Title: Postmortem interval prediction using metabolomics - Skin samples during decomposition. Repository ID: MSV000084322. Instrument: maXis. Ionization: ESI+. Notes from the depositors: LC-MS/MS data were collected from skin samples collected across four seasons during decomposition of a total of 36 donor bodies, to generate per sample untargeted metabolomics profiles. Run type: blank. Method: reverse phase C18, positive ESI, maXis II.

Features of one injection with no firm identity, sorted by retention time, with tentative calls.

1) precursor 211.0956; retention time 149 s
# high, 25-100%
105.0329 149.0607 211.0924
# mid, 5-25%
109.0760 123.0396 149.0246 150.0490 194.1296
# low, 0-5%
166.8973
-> [M+H]+ of C11H14O4, probably 2-(2-Hydroxyethoxy)ethyl benzoate, O=C(OCCOCCO)c1ccccc1. Likely class: Benzene and substituted derivatives. Estimated probability 0.73.
Annotated peaks: 105.0329 = C7H5O+ benzoyl; 149.0246 = C8H5O3+; 149.0607 = C9H9O2+ (*CCOC(=O)c1ccccc1)
Possible structures for C11H14O4 [M+H]+ (probability): 2-(2-Hydroxyethoxy)ethyl benzoate, O=C(OCCOCCO)c1ccccc1, p=0.73; none of these, p=0.27

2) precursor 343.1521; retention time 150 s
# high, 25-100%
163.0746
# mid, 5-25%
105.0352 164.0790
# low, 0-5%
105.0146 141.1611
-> Tentatively Di(propylene glycol) dibenzoate, CC(COCC(C)OC(=O)c1ccccc1)OC(=O)c1ccccc1 or a related isomer (C20H22O5, [M+H]+). This scan alone may not settle the call. Estimated probability 0.69.
Annotated peaks: 105.0352 = C7H5O+; 163.0746 = C10H11O2+
Possible structures for C20H22O5 [M+H]+ (probability): Di(propylene glycol) dibenzoate, CC(COCC(C)OC(=O)c1ccccc1)OC(=O)c1ccccc1, p=0.40; 2-(2-benzoyloxypropoxy)propyl benzoate, CC(COC(=O)c1ccccc1)OCC(C)OC(=O)c1ccccc1, p=0.08; 3-(3-benzoyloxypropoxy)propyl benzoate, O=C(OCCCOCCCOC(=O)c1ccccc1)c1ccccc1, p=0.06; none of these, p=0.46

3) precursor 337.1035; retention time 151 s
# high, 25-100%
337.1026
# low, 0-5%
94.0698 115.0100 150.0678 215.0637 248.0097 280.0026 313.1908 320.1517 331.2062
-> Best ion formula, uncertain: C18H18NaO5+. Another ion of the same compound would help confirm this.

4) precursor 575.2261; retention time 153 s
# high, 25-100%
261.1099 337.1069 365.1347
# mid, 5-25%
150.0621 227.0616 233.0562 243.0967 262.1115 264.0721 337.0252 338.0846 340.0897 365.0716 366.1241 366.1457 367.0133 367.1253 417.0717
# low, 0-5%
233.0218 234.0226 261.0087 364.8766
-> Ion C31H36NaO9+, likely [M+Na]+ of C31H36O9; structure open. This scan alone may not settle the call. Estimated probability 0.74.
Annotated peaks: 233.0562 = C14H10NaO2+; 243.0967 = C13H16NaO3+

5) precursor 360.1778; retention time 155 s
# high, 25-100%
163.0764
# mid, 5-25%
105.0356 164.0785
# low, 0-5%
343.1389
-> Tentatively Di(propylene glycol) dibenzoate, CC(COCC(C)OC(=O)c1ccccc1)OC(=O)c1ccccc1 (C20H22O5, [M+NH4]+). Likely class: Benzene and substituted derivatives. Estimated probability 0.63.
Annotated peaks: 163.0764 = C10H11O2+
Possible structures for C20H22O5 [M+NH4]+ (probability): Di(propylene glycol) dibenzoate, CC(COCC(C)OC(=O)c1ccccc1)OC(=O)c1ccccc1, p=0.63; 2-(2-benzoyloxypropoxy)propyl benzoate, CC(COC(=O)c1ccccc1)OCC(C)OC(=O)c1ccccc1, p=0.14; 2-(1-benzoyloxypropan-2-yloxy)propyl benzoate, CC(COC(=O)c1ccccc1)OC(C)COC(=O)c1ccccc1, p=0.06; 3-(3-benzoyloxypropoxy)propyl benzoate, O=C(OCCCOCCCOC(=O)c1ccccc1)c1ccccc1, p=0.04; none of these, p=0.13

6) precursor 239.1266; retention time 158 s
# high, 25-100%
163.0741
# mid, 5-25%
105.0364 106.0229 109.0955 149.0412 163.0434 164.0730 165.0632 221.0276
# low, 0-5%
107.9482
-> Ion C13H19O4+, likely [M+H]+ of C13H18O4; structure open. Likely class: Benzene and substituted derivatives. This scan alone may not settle the call. Estimated probability 0.93.
Annotated peaks: 163.0741 = C10H11O2+
Possible structures for C13H18O4 [M+H]+ (probability): 1-(2-hydroxypropoxy)propan-2-yl benzoate, CC(O)COCC(C)OC(=O)c1ccccc1, p=0.30; 3-(3-hydroxypropoxy)propyl benzoate, O=C(OCCCOCCCO)c1ccccc1, p=0.11; 2-(2-hydroxypropoxy)propyl benzoate, CC(O)COC(C)COC(=O)c1ccccc1, p=0.05; 1-(1-hydroxypropan-2-yloxy)propan-2-yl benzoate, CC(CO)OCC(C)OC(=O)c1ccccc1, p=0.05; 2-(1-hydroxypropan-2-yloxy)propyl benzoate, CC(CO)OC(C)COC(=O)c1ccccc1, p=0.03; none of these, p=0.46

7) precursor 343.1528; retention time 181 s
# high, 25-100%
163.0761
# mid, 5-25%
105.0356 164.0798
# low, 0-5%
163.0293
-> [M+H]+ of C20H22O5; probably Di(propylene glycol) dibenzoate, CC(COCC(C)OC(=O)c1ccccc1)OC(=O)c1ccccc1 or a near isomer. This scan alone may not settle the call. Estimated probability 0.70.
Annotated peaks: 163.0761 = C10H11O2+
Possible structures for C20H22O5 [M+H]+ (probability): Di(propylene glycol) dibenzoate, CC(COCC(C)OC(=O)c1ccccc1)OC(=O)c1ccccc1, p=0.35; 2-(2-benzoyloxypropoxy)propyl benzoate, CC(COC(=O)c1ccccc1)OCC(C)OC(=O)c1ccccc1, p=0.08; none of these, p=0.57

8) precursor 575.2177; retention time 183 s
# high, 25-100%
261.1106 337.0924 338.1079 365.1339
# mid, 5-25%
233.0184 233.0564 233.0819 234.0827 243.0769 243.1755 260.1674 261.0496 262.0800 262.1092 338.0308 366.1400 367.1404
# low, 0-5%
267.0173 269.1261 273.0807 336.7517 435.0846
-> Best ion formula, uncertain: C31H36NaO9+. This scan alone may not settle the call. Estimated probability 0.67.
Annotated peaks: 233.0564 = C14H10NaO2+; 233.0819 = C13H13O4+; 243.0769 = C16H12NaO+; 243.1755 = C17H23O+; 261.0496 = C15H10NaO3+; 269.1261 = C10H21O8+; 365.1339 = C20H22NaO5+

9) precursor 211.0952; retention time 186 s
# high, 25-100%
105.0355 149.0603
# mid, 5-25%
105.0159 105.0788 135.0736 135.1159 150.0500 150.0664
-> [M+H]+ of C11H14O4, probably 2-(2-Hydroxyethoxy)ethyl benzoate, O=C(OCCOCCO)c1ccccc1. Likely class: Benzene and substituted derivatives. This scan alone may not settle the call. Estimated probability 0.77.
Annotated peaks: 149.0603 = C9H9O2+ (*CCOC(=O)c1ccccc1)
Possible structures for C11H14O4 [M+H]+ (probability): 2-(2-Hydroxyethoxy)ethyl benzoate, O=C(OCCOCCO)c1ccccc1, p=0.77; none of these, p=0.23

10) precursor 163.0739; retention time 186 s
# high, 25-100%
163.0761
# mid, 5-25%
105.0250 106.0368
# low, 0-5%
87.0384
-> Best ion formula, uncertain: C10H11O2+. This scan alone may not settle the call.

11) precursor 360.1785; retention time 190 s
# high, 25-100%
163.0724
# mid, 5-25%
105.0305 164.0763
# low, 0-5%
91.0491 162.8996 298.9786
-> Ion formula C20H26NO5+; adduct and structure open. This scan alone may not settle the call. Some main peaks are unassigned, so the spectrum may be mixed.

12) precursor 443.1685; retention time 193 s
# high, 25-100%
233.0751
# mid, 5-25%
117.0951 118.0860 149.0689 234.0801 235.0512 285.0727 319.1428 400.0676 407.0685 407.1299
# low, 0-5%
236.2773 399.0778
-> Best ion formula, uncertain: C22H28NaO8+. This scan alone may not settle the call. Some main peaks are unassigned, so the spectrum may be mixed.

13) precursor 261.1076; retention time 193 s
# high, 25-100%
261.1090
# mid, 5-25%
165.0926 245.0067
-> Ion C13H18NaO4+, likely [M+Na]+ of C13H18O4; structure open. Likely class: Benzene and substituted derivatives. Another ion of the same compound would help confirm this. Estimated probability 0.85.
Annotated peaks: 165.0926 = C10H13O2+; 261.1090 = C13H18NaO4+ precursor

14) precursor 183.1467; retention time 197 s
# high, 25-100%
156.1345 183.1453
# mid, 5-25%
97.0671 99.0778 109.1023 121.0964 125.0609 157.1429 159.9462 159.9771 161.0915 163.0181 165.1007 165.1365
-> Neutral losses: H2O to 165.1365.

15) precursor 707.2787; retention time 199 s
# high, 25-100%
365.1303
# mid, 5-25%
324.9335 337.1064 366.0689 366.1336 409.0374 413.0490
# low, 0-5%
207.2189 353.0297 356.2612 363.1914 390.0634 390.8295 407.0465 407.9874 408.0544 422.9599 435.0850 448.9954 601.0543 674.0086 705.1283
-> Tentatively Di(propylene glycol) dibenzoate, CC(COCC(C)OC(=O)c1ccccc1)OC(=O)c1ccccc1 or a related isomer (C20H22O5, [2M+Na]+). Another ion of the same compound would help confirm this. Estimated probability 0.56.
Annotated peaks: 363.1914 = C22H28NaO3+

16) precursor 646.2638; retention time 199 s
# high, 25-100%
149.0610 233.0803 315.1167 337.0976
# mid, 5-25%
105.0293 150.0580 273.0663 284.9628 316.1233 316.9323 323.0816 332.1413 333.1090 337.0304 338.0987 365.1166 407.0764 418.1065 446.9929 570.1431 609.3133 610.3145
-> Best ion formula, uncertain: C36H40NO10+. Another ion of the same compound would help confirm this. Estimated probability 0.67.
Annotated peaks: 149.0610 = C9H9O2+; 233.0803 = C13H13O4+; 315.1167 = C25H15+; 316.1233 = C10H22NO10+; 333.1090 = C21H17O4+; 365.1166 = C25H17O3+; 407.0764 = C22H15O8+

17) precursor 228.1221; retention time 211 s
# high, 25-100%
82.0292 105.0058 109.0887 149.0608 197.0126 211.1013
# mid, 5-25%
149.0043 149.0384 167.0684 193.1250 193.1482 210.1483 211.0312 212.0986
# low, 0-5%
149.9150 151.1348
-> Best ion formula, uncertain: C11H18NO4+. Some main peaks are unassigned, so the spectrum may be mixed.

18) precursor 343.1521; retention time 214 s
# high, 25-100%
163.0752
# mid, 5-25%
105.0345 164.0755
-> Tentatively Di(propylene glycol) dibenzoate, CC(COCC(C)OC(=O)c1ccccc1)OC(=O)c1ccccc1 (C20H22O5, [M+H]+). This scan alone may not settle the call. Estimated probability 0.56.
Annotated peaks: 105.0345 = C7H5O+; 163.0752 = C10H11O2+
Possible structures for C20H22O5 [M+H]+ (probability): Di(propylene glycol) dibenzoate, CC(COCC(C)OC(=O)c1ccccc1)OC(=O)c1ccccc1, p=0.56; 2-(2-benzoyloxypropoxy)propyl benzoate, CC(COC(=O)c1ccccc1)OCC(C)OC(=O)c1ccccc1, p=0.07; 3-(3-benzoyloxypropoxy)propyl benzoate, O=C(OCCCOCCCOC(=O)c1ccccc1)c1ccccc1, p=0.04; none of these, p=0.33

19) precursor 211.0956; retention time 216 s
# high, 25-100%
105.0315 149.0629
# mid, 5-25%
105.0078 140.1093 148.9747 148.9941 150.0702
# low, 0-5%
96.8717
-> Ion formula C11H15O4+; adduct and structure open. This scan alone may not settle the call. Some main peaks are unassigned, so the spectrum may be mixed.

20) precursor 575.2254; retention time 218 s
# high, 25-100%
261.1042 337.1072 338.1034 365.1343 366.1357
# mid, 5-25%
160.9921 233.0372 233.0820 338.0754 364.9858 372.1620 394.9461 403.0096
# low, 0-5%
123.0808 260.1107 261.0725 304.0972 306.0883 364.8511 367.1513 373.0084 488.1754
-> Ion C31H36NaO9+, likely [M+Na]+ of C31H36O9; structure open. This scan alone may not settle the call. Estimated probability 0.74.
Annotated peaks: 123.0808 = C8H11O+; 160.9921 = CH5O9+; 233.0820 = C13H13O4+; 365.1343 = C20H22NaO5+

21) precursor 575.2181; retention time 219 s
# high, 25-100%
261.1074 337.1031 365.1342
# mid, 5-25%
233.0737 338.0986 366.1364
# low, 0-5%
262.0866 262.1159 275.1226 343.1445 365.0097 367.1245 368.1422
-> Ion C31H36NaO9+, likely [M+Na]+ of C31H36O9; structure open. Estimated probability 0.76.
Annotated peaks: 261.1074 = C13H18NaO4+; 337.1031 = C18H18NaO5+; 365.1342 = C20H22NaO5+

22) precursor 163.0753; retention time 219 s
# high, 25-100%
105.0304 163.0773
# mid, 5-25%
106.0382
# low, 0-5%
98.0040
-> Best ion formula, uncertain: C10H11O2+. Possibly formed in the source.
